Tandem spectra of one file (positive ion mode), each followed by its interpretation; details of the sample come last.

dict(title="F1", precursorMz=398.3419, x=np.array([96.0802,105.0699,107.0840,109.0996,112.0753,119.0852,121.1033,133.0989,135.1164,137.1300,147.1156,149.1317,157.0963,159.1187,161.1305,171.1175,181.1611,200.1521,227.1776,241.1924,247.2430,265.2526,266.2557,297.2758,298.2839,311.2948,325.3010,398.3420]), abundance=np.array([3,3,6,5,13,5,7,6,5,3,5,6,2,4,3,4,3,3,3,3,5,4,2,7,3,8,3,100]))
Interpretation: Best ion formula, uncertain: C27H44NO+. Observed at 11.8 min.

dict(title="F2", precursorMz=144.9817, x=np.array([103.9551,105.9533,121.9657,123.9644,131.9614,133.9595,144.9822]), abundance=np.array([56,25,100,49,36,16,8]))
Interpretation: Reads as inorganic or metal-containing ion. Observed at 11.8 min.

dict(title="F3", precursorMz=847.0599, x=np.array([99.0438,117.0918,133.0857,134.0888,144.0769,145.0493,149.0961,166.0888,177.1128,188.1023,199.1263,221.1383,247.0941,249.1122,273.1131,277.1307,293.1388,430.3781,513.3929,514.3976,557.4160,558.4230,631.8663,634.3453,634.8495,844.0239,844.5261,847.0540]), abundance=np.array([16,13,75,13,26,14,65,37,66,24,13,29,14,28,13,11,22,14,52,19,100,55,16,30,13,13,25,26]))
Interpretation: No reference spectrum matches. No confident formula. By mass alone: 149.0961 C10H13O+, 117.0918 C6H13O2+. Observed at 12.1 min.

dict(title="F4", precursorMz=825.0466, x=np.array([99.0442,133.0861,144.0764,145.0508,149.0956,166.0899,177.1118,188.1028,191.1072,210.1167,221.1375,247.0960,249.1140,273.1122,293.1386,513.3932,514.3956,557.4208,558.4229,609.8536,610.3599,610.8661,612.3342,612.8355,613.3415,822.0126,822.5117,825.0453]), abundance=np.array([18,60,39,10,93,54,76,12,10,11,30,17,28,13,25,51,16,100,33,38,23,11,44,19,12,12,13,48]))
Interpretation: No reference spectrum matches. No confident formula. By mass alone: 133.0861 C6H13O3+, 99.0442 C5H7O2+. Observed at 12.1 min.

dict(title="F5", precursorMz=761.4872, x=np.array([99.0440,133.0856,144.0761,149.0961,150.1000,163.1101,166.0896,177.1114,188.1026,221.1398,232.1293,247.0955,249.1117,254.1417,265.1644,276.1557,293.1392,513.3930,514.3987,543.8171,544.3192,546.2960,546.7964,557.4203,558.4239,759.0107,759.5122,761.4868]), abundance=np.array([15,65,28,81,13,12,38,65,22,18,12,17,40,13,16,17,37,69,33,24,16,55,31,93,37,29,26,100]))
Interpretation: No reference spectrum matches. No confident formula. By mass alone: 149.0961 C10H13O+, 144.0761 C5H10N3O2+. Observed at 12.1 min.

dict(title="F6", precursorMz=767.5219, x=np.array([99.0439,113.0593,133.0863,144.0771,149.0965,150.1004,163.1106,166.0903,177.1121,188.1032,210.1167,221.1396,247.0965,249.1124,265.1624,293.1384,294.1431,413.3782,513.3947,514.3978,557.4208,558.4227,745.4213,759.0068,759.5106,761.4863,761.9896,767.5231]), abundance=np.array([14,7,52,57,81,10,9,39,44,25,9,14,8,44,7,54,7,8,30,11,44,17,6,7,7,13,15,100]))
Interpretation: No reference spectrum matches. No confident formula. By mass alone: 149.0965 C10H13O+, 133.0863 C6H13O3+. Observed at 12.1 min.

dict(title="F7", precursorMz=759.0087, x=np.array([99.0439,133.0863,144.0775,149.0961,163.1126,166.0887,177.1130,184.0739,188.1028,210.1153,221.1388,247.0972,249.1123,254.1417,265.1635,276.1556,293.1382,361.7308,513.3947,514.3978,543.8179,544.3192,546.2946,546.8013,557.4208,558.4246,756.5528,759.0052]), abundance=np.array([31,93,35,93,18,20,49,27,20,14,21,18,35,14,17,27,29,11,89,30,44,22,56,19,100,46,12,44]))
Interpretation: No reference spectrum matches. No confident formula. By mass alone: 149.0961 C10H13O+, 133.0863 C6H13O3+. Observed at 12.1 min.

dict(title="F8", precursorMz=508.5456, x=np.array([107.0863,123.1181,130.1263,135.1162,137.1287,149.1365,171.1393,173.1520,177.1625,181.1548,211.2055,213.1812,229.2170,247.2405,254.2800,256.2638,257.2664,265.2531,266.2556,283.2611,284.2945,285.2994,326.3455,475.4485,506.5413,508.5459]), abundance=np.array([1,1,1,1,1,1,1,1,1,1,1,1,3,1,1,11,2,4,1,1,5,2,1,2,1,100]), label=["C8H11+","","","C10H15+","","","","","C13H21+","","C14H27O+","","","C18H31+","","C16H34NO+","","C18H33O+","","","C18H38NO+","","","","",""])
Interpretation: Likely formula C34H69NO ([M+H]+, ion C34H70NO+). Observed at 12.1 min.
Ranked candidates for C34H69NO [M+H]+: N-octadecylhexadecanamide, CCCCCCCCCCCCCCCCCCNC(=O)CCCCCCCCCCCCCCC (45%) | N-hexadecyloctadecanamide, CCCCCCCCCCCCCCCCCC(=O)NCCCCCCCCCCCCCCCC (5%) | none of these (50%)

dict(title="F9", precursorMz=536.5768, x=np.array([135.1183,143.1042,181.1567,185.1573,191.1791,213.1831,219.2111,237.2216,241.2192,247.2401,255.2316,256.2580,265.2515,266.2558,282.2824,283.2611,284.2943,285.2990,308.2868,340.3586,354.3775,501.4669,502.4593,519.4773,520.4769,533.4517,534.4590,536.5770]), abundance=np.array([1,1,1,1,1,1,2,4,1,2,2,1,7,1,1,2,14,3,1,1,1,4,1,1,1,2,1,100]), label=["","","","","C14H23+","","C16H27+","C16H29O+","","","","","C18H33O+","","","","C18H38NO+","","","C22H46NO+","","","","","","","","precursor"])
Interpretation: Likely formula C36H73NO ([M+H]+, ion C36H74NO+). Likely class: Fatty Acyls. Observed at 12.2 min.
Ranked candidates for C36H73NO [M+H]+: N-octadecyloctadecanamide, CCCCCCCCCCCCCCCCCCNC(=O)CCCCCCCCCCCCCCCCC (44%) | none of these (56%)

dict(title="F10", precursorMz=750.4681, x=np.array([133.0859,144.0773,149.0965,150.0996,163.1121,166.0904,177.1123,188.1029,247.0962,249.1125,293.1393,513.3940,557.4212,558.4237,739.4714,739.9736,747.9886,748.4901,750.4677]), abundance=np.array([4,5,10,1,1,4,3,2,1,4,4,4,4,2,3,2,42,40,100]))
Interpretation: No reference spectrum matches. No confident formula. By mass alone: 149.0965 C10H13O+, 133.0859 C6H13O3+. Observed at 12.2 min.

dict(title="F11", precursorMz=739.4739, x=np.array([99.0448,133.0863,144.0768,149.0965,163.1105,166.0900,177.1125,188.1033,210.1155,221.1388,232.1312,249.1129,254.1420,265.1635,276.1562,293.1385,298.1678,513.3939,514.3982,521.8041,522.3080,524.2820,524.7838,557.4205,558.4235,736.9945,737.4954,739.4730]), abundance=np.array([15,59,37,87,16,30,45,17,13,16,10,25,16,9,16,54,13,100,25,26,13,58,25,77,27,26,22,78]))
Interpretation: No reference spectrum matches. No confident formula. By mass alone: 149.0965 C10H13O+, 133.0863 C6H13O3+, 99.0448 C5H7O2+. Observed at 12.2 min.

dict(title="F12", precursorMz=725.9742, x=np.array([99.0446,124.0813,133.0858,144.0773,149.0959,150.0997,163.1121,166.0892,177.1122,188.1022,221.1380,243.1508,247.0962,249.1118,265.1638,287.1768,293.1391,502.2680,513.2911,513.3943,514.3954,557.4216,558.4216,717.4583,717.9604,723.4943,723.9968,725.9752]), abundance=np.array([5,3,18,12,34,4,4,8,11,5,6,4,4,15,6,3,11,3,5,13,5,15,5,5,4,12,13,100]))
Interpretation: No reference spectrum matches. No confident formula. By mass alone: 163.1121 C11H15O+, 99.0446 C5H7O2+. Observed at 12.2 min.

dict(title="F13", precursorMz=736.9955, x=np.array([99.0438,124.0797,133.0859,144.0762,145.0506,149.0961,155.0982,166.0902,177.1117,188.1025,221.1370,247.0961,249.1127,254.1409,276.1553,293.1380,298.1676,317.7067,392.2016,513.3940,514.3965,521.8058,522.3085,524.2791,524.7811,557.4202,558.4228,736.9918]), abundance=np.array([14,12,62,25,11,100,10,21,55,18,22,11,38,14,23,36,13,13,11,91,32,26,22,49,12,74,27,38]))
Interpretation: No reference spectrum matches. No confident formula. By mass alone: 149.0961 C10H13O+, 144.0762 C5H10N3O2+, 133.0859 C6H13O3+. Observed at 12.2 min.

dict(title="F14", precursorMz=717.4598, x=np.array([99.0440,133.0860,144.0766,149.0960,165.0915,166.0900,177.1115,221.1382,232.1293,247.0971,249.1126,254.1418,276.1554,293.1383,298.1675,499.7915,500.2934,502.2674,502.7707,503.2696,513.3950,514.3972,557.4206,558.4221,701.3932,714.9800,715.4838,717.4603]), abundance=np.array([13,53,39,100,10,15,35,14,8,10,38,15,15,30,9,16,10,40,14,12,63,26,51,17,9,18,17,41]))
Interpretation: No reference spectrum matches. No confident formula. By mass alone: 165.0915 C10H13O2+, 133.0860 C6H13O3+. Observed at 12.2 min.

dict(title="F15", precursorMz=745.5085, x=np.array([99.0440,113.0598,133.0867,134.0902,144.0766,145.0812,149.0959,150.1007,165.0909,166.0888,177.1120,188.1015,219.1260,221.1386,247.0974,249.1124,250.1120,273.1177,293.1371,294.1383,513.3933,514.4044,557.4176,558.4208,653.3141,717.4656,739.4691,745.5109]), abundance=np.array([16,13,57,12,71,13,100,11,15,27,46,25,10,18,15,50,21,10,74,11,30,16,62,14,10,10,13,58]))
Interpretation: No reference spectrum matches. No confident formula. By mass alone: 133.0867 C6H13O3+, 113.0598 C6H9O2+. Observed at 12.2 min.

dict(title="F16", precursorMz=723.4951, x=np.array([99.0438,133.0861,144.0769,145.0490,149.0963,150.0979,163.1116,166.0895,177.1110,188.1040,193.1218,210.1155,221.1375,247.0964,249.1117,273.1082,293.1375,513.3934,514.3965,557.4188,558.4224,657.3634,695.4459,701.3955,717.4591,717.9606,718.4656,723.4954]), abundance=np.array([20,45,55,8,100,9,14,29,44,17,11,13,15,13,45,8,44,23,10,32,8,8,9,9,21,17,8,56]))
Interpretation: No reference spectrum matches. Formula candidates: C41H72O8P+ 0.44. By mass alone: 149.0963 C10H13O+, 133.0861 C6H13O3+. Observed at 12.2 min.

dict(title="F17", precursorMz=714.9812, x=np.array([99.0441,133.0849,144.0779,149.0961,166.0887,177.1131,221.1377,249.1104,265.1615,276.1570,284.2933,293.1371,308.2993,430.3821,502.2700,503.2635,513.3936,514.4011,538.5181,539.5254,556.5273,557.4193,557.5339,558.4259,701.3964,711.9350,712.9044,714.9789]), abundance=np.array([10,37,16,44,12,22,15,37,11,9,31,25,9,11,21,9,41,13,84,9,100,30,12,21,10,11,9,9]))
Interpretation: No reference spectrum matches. No confident formula. By mass alone: 149.0961 C10H13O+, 99.0441 C5H7O2+. Observed at 12.2 min.

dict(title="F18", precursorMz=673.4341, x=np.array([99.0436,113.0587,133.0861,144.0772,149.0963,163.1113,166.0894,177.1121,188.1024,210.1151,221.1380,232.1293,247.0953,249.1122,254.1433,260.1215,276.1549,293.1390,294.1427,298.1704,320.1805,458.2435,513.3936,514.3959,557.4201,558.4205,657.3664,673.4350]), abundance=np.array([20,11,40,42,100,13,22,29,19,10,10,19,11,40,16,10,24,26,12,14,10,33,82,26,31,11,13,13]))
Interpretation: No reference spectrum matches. No confident formula. By mass alone: 149.0963 C10H13O+, 133.0861 C6H13O3+. Observed at 12.2 min.

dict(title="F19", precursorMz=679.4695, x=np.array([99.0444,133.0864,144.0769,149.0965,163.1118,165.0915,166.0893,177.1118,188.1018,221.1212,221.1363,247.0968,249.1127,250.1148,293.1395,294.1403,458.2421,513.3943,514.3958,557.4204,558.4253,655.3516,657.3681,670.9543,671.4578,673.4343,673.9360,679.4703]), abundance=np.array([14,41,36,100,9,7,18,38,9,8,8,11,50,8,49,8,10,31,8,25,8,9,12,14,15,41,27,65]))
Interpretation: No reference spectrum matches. Formula candidates: C39H68O7P+ 0.45. By mass alone: 165.0915 C10H13O2+, 163.1118 C11H15O+, 149.0965 C10H13O+, 133.0864 C6H13O3+, 99.0444 C5H7O2+. Observed at 12.2 min.

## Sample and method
Organism or sample type: Homo sapiens
MS platform: maXis
Study design: Fecal samples from people with cystic fibrosis were profiled by LC-MS for GNPS analysis.
Material: feces
Clinical group: cystic fibrosis
Title: CF Fecal study
